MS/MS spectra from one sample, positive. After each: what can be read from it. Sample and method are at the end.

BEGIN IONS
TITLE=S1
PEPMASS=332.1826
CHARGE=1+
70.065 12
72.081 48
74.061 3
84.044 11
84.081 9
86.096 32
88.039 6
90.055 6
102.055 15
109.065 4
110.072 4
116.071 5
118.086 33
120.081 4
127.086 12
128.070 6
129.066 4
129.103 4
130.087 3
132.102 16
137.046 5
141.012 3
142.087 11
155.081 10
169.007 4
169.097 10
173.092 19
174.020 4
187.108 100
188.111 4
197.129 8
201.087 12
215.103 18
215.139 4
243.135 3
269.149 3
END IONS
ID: Fragments: 187.108 C8H15N2O3+, 118.086 C5H12NO2+, 72.081 C4H10N+. [M+H]+ of C14H25N3O6; a weak lead is Asp-Val-Val, CC(C)C(NC(=O)C(NC(=O)C(N)CC(=O)O)C(C)C)C(=O)O or something close to it. Class: Polypeptides. Retention time: 1.0 min.
Chance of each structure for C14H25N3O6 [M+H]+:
- Asp-Val-Val, CC(C)C(NC(=O)C(NC(=O)C(N)CC(=O)O)C(C)C)C(=O)O, p=0.60
- none of these, p=0.40

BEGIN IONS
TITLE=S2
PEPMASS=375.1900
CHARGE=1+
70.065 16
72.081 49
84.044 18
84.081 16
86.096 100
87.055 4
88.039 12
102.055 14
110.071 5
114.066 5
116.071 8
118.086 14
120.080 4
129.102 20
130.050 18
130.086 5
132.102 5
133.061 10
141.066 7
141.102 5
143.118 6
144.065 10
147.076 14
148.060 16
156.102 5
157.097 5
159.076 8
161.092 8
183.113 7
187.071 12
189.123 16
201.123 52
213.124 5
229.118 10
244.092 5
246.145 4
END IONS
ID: Best ion formula, uncertain: C20H27N2O5+. A better scan would help confirm this. Retention time: 0.6 min.

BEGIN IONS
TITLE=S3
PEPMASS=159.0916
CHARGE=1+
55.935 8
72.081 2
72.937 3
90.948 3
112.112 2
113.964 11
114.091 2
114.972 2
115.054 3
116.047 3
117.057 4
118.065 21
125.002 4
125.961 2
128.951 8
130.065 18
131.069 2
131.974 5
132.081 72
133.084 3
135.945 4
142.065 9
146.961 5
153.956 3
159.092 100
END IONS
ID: Neutral losses: NH3 to 142.065, HCN to 132.081. Peaks explained: 142.065 C10H8N+, 132.081 C9H10N+, 130.065 C9H8N+, 118.065 C8H8N+. Likely formula C10H10N2 ([M+H]+, ion C10H11N2+). Retention time: 1.0 min.
Chance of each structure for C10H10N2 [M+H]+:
- 2-(1H-indol-3-yl)ethanimine, N=CCc1c[nH]c2ccccc12, p=0.35
- 1,2,3,4-tetrahydropyrrolo[2,3-b]indole, c1ccc2c3c([nH]c2c1)NCC3, p=0.05
- none of these, p=0.60

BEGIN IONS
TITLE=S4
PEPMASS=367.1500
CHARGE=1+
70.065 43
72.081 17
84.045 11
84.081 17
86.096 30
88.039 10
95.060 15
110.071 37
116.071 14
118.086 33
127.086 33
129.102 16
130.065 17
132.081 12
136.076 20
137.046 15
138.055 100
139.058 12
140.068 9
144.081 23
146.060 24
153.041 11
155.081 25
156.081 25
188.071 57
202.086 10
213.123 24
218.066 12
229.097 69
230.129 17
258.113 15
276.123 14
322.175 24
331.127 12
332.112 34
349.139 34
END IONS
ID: Neutral losses: H2O to 349.139, H2O + NH3 to 332.112. Assigned ions: 229.097 C13H13N2O2+, 188.071 C11H10NO2+, 138.055 C7H8NO2+. [M+H]+ of C17H22N2O7; a weak lead is 1-beta-D-Glucopyranosyl-L-tryptophan, NC(Cc1cn(C2OC(CO)C(O)C(O)C2O)c2ccccc12)C(=O)O or something close to it. Retention time: 0.7 min.
Chance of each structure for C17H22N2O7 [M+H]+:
- 1-beta-D-Glucopyranosyl-L-tryptophan, NC(Cc1cn(C2OC(CO)C(O)C(O)C2O)c2ccccc12)C(=O)O, p=0.32
- Tryptophan 2-C-mannoside, NC(Cc1c(C2OC(CO)C(O)C(O)C2O)[nH]c2ccccc12)C(=O)O, p=0.05
- none of these, p=0.63

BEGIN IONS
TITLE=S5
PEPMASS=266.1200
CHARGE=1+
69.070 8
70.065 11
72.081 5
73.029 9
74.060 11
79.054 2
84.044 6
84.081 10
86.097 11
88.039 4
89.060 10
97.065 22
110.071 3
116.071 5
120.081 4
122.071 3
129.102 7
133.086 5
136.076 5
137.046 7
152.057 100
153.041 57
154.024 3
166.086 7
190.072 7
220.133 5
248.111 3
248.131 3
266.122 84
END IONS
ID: Small ions: 97.065 C6H9O+, 89.060 C4H9O2+, 86.097 C5H12N+, 74.060 C3H8NO+, 70.065 C4H8N+. No confident formula. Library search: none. Retention time: 1.0 min.

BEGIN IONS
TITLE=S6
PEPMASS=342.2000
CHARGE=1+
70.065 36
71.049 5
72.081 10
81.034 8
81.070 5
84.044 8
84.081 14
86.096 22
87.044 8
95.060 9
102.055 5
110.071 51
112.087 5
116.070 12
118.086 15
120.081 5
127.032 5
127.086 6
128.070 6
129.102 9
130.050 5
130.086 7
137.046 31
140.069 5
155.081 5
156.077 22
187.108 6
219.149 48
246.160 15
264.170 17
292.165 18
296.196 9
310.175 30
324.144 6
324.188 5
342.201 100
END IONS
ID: Neutral losses: CH4O to 310.175. Best ion formula, uncertain: C16H28N3O5+. Retention time: 0.7 min.

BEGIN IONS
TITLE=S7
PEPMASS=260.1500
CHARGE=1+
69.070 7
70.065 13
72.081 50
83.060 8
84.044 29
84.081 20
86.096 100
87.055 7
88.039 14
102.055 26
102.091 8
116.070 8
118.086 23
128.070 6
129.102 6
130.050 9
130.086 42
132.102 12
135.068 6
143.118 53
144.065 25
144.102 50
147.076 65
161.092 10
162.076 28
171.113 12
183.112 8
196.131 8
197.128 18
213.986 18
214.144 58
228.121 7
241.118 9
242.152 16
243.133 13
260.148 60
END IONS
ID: Likely formula C12H21NO5 ([M+H]+, ion C12H22NO5+). Class: Carboxylic acids and derivatives. A better scan would help confirm this. Retention time: 0.5 min.

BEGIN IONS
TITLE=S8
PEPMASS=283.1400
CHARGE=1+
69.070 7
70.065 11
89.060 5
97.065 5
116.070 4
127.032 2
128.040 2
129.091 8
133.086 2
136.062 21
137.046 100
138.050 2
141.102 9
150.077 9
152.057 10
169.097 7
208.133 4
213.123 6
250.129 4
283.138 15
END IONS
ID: Best ion formula, uncertain: C12H19N4O4+. A better scan would help confirm this. Retention time: 0.5 min.
Chance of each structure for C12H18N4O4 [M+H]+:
- CC(=O)NCCC(=O)NC(Cc1cncn1C)C(=O)O (in silico), p=0.14
- none of these, p=0.86

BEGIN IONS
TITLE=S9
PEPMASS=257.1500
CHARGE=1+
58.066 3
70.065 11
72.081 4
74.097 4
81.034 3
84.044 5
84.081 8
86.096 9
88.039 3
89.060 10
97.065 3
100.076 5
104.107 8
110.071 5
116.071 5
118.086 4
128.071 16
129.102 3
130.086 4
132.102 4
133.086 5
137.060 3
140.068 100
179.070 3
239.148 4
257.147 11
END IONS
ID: Best ion formula, uncertain: C12H21N2O4+. The call may need more than this one scan. Some main peaks are unassigned, so the spectrum may be mixed. Retention time: 0.8 min.

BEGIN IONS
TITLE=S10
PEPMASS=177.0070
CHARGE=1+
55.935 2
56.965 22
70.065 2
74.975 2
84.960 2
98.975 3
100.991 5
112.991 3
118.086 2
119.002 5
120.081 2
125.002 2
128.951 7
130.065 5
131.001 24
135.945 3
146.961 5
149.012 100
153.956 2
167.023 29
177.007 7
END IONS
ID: Likely metal adduct ion. Retention time: 0.6 min.

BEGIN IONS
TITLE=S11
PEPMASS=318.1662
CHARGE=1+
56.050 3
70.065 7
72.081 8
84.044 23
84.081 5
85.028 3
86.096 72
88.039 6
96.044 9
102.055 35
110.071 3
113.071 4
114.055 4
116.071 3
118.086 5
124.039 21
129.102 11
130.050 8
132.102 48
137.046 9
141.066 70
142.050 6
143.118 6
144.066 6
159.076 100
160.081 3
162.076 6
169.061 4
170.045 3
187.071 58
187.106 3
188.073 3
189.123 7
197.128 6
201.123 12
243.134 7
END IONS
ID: [M+H]+ of C13H23N3O6; a weak lead is Gly-Glu-Leu, CC(C)CC(NC(=O)C(CCC(=O)O)NC(=O)CN)C(=O)O or something close to it. Class: Carboxylic acids and derivatives. Retention time: 0.9 min.
Chance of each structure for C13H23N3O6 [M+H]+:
- Gly-Glu-Leu, CC(C)CC(NC(=O)C(CCC(=O)O)NC(=O)CN)C(=O)O, p=0.33
- Gly-Glu-Ile, CCC(C)C(NC(=O)C(CCC(=O)O)NC(=O)CN)C(=O)O, p=0.09
- none of these, p=0.58

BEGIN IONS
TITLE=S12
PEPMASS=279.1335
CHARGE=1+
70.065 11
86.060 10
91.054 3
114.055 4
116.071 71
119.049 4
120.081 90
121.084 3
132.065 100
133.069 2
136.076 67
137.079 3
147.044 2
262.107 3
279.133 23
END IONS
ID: [M+H]+ of C14H18N2O4; probably tyrosyl-proline, NC(Cc1ccc(O)cc1)C(=O)N1CCCC1C(=O)O or a near isomer. Retention time: 0.6 min.
Chance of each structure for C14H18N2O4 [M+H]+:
- tyrosyl-proline, NC(Cc1ccc(O)cc1)C(=O)N1CCCC1C(=O)O, p=0.32
- NC(Cc1ccccc1)C(=O)N1CC(O)CC1C(=O)O, p=0.12
- none of these, p=0.56

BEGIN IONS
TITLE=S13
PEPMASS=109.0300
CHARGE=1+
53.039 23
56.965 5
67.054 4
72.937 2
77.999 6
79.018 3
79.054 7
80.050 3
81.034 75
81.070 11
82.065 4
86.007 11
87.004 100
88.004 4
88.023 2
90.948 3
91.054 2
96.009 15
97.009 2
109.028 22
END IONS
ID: Peaks explained: 81.034 C5H5O+, 53.039 C4H5+. Likely formula C6H4O2 ([M+H]+, ion C6H5O2+). Retention time: 1.0 min.

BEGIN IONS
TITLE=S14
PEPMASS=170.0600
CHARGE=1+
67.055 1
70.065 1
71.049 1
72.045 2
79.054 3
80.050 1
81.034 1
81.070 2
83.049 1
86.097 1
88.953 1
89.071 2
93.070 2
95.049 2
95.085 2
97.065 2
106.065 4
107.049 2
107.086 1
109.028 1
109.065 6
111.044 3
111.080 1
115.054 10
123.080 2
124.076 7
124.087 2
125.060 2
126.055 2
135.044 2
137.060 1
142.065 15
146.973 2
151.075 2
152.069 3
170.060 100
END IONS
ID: Neutral losses: CO to 142.065. Peaks explained: 142.065 C10H8N+, 115.054 C9H7+, 81.034 C5H5O+. Likely formula C11H7NO ([M+H]+, ion C11H8NO+). Retention time: 0.9 min.

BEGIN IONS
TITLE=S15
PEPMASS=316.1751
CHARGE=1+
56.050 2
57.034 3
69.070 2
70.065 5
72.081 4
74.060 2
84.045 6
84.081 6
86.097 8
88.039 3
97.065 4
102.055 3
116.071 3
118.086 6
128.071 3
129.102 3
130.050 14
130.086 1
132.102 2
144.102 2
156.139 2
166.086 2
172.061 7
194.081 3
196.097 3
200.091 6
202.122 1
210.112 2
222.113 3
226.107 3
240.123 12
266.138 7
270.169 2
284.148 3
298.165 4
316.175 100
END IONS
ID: Neutral losses: H2O to 298.165, CH4O to 284.148, CH2O2 to 270.169. Best ion formula, uncertain: C15H26NO6+. Retention time: 0.9 min.

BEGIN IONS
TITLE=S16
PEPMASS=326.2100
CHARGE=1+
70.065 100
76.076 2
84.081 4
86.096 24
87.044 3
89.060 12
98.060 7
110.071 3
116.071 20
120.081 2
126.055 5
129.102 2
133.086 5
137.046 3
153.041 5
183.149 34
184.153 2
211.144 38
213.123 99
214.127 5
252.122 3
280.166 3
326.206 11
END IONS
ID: Small ions: 116.071 C5H10NO2+, 98.060 C5H8NO+, 89.060 C4H9O2+, 86.096 C5H12N+, 70.065 C4H8N+. Ranked ion formulas (unconfirmed): C13H32N3O4S+ (score 0.09, explains 73%). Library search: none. Retention time: 0.8 min.

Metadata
Source given for the study: environmental samples
Mass spectrometer: Q Exactive
Preparation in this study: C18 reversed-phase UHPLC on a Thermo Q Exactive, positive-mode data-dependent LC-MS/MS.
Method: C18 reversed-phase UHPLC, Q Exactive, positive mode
Dataset: EMP 500 Metabolomics
MassIVE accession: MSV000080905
